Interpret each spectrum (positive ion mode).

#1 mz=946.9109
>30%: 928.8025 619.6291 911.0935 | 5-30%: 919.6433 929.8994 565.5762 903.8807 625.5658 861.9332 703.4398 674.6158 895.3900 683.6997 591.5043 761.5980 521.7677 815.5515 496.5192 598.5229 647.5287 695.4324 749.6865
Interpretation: Best ion formula, uncertain: C61H120NO5+. RT = 74.4 min

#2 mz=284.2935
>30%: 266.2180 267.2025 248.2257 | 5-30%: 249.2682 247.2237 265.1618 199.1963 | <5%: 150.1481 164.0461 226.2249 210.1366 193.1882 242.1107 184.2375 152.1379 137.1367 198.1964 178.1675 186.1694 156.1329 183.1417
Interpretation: Best ion formula, uncertain: C18H38NO+. Some main peaks are unassigned, so the spectrum may be mixed. RT = 74.2 min

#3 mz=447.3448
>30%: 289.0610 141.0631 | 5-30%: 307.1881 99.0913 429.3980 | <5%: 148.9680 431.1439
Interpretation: Best ion formula, uncertain: C28H47O4+. A better scan would help confirm this. Some main peaks are unassigned, so the spectrum may be mixed. RT = 74.3 min

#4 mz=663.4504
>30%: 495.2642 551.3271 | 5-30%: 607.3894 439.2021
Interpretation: [M+H]+ of C42H63O4P, probably Tris(2,4-di-tert-butylphenyl)phosphate, CC(C)(C)c1ccc(OP(=O)(Oc2ccc(C(C)(C)C)cc2C(C)(C)C)Oc2ccc(C(C)(C)C)cc2C(C)(C)C)c(C(C)(C)C)c1. Likely class: Organic phosphoric acids and derivatives. Confidence 0.80. RT = 74.3 min.
Structure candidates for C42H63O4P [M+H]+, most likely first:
- Tris(2,4-di-tert-butylphenyl)phosphate, CC(C)(C)c1ccc(OP(=O)(Oc2ccc(C(C)(C)C)cc2C(C)(C)C)Oc2ccc(C(C)(C)C)cc2C(C)(C)C)c(C(C)(C)C)c1, p=0.80
- tris(3,5-ditert-butylphenyl) phosphate, CC(C)(C)c1cc(OP(=O)(Oc2cc(C(C)(C)C)cc(C(C)(C)C)c2)Oc2cc(C(C)(C)C)cc(C(C)(C)C)c2)cc(C(C)(C)C)c1, p=0.04
- other, p=0.16
Peak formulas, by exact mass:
- 439.2021: C26H32O4P+
- 495.2642: C30H40O4P+ (C12H24 lost)
- 551.3271: C34H48O4P+ (C8H16 lost)
- 607.3894: C38H56O4P+ (C4H8 lost)

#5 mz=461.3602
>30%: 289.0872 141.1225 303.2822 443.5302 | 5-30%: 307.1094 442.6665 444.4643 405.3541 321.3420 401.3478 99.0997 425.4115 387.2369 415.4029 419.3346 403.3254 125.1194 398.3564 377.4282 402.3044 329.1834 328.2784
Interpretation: Composition C29H49O4+; not identified further. A better scan would help confirm this. Some main peaks are unassigned, so the spectrum may be mixed. RT = 74.5 min

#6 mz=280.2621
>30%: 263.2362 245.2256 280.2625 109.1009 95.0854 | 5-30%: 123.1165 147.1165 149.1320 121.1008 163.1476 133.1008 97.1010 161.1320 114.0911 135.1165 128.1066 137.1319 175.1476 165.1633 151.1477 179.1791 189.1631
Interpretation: C18H34NO+; most likely C18H33NO as [M+H]+. No structure assigned. Likely class: Fatty Acyls. Confidence 0.87. RT = 74.0 min.
Peak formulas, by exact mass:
- 95.0854: C7H11+ (C11H23NO lost)
- 97.1010: C7H13+ (C11H21NO lost)
- 109.1009: C8H13+ (C10H21NO lost)
- 114.0911: C6H12NO+ (C12H22 lost)
- 121.1008: C9H13+ (C9H21NO lost)
- 123.1165: C9H15+ (C9H19NO lost)
- 128.1066: C7H14NO+ (C11H20 lost)
- 133.1008: C10H13+ (C8H21NO lost)
- 135.1165: C10H15+ (C8H19NO lost)
- 137.1319: C10H17+ (C8H17NO lost)
- 147.1165: C11H15+ (C7H19NO lost)
- 149.1320: C11H17+ (C7H17NO lost)
- 151.1477: C11H19+ (C7H15NO lost)
- 163.1476: C12H19+ (C6H15NO lost)
- 165.1633: C12H21+ (C6H13NO lost)
- 179.1791: C13H23+ (C5H11NO lost)
- 245.2256: C18H29+ (H2O + NH3 lost)
- 263.2362: C18H31O+ (NH3 lost)
- 280.2625: C18H34NO+ precursor

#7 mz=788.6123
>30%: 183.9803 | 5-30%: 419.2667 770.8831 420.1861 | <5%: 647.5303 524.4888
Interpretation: Composition C44H87NO8P+; not identified further. A better scan would help confirm this. RT = 74.5 min

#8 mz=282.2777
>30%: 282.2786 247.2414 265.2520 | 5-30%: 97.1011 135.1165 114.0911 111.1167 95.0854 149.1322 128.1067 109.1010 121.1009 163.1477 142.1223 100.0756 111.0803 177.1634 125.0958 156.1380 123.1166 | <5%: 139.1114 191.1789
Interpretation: A weak lead: FA 18:1 amide, C18H35NO, [M+H]+. Confidence 0.53. RT = 74.2 min.
Peak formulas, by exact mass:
- 95.0854: C7H11+ (C11H25NO lost)
- 97.1011: C7H13+ (C11H23NO lost)
- 100.0756: C5H10NO+ (C13H26 lost)
- 109.1010: C8H13+ (C10H23NO lost)
- 111.0803: C7H11O+ (C11H25N lost)
- 111.1167: C8H15+ (C10H21NO lost)
- 114.0911: C6H12NO+ (C12H24 lost)
- 121.1009: C9H13+ (C9H23NO lost)
- 123.1166: C9H15+ (C9H21NO lost)
- 125.0958: C8H13O+ (C10H23N lost)
- 128.1067: C7H14NO+ (C11H22 lost)
- 135.1165: C10H15+ (C8H21NO lost)
- 139.1114: C9H15O+ (C9H21N lost)
- 142.1223: C8H16NO+ (C10H20 lost)
- 149.1322: C11H17+ (C7H19NO lost)
- 156.1380: C9H18NO+ (C9H18 lost)
- 247.2414: C18H31+ (H2O + NH3 lost)
- 265.2520: C18H33O+ (NH3 lost)
- 282.2786: C18H36NO+ precursor

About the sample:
Organism: Mus musculus
Instrument: LTQ Orbitrap Velos
Preparation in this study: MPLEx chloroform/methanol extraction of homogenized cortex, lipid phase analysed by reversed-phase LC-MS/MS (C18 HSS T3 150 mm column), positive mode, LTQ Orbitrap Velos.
This injection: time: 6 days; material: brain cortex; strain: C57BL/6J; extract: MPLEx chloroform/methanol, lipid phase; method: LC-MS/MS lipidomics, positive mode, C18 150 mm; treatment: wild-type West Nile virus
Title: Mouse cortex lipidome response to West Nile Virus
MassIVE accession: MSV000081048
